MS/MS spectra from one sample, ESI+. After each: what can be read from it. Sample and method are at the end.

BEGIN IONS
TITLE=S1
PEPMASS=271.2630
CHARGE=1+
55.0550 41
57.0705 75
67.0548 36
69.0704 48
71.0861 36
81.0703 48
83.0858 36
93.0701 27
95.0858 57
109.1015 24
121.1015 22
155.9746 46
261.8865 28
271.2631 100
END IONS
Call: Low-mass fragments fit 83.0858 C6H11+, 71.0861 C5H11+, 69.0704 C5H9+, 67.0548 C5H7+, 57.0705 C4H9+, 55.0550 C4H7+. RT 346 s.

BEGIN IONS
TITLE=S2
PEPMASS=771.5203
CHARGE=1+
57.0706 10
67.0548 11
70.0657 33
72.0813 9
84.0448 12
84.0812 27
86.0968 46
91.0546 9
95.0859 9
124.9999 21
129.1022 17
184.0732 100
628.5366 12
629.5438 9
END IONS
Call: Low-mass fragments fit 95.0859 C7H11+, 91.0546 C7H7+, 86.0968 C5H12N+, 84.0812 C5H10N+, 84.0448 C4H6NO+, 72.0813 C4H10N+, 70.0657 C4H8N+, 67.0548 C5H7+, 57.0706 C4H9+. Possible markers: 84.0812 (lysine or pipecolate immonium), 70.0657 (proline immonium). RT 347 s.

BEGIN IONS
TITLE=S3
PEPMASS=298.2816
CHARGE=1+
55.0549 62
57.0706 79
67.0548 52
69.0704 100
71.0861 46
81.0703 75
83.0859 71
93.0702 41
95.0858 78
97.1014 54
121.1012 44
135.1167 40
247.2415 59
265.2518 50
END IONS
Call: Ion formula C19H37O2+; adduct and structure open. The selected precursor is its M+1 isotope peak. RT 344 s.

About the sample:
Organism: Mus musculus
Instrument: Q Exactive Plus
This injection: time: 17 days after infection; material: oesophagus; strain: C3H/HeJ; method: C8 column, positive mode, Q Exactive Plus; health: acute Chagas disease; treatment: infected, vehicle (water)
Data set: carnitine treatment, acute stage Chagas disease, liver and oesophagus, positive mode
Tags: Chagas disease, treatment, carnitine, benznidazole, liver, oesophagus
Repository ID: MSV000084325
